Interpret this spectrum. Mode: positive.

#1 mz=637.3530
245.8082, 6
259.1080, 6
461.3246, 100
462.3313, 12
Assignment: Ion C32H54NaO11+, likely [M+Na]+ of C32H54O11; structure open. Likely class: Steroids and steroid derivatives. Another ion of the same compound would help confirm this. Confidence 0.87. Observed at 228 s.
Peak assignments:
  461.3246 C26H46NaO5+

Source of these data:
Organism: Homo sapiens
Instrument: Q Exactive
Preparation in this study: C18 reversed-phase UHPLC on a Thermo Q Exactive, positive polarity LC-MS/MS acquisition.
Method: C18 RP-UHPLC, positive mode, Q Exactive
Material: blood plasma
Project: ONR HumanStudy
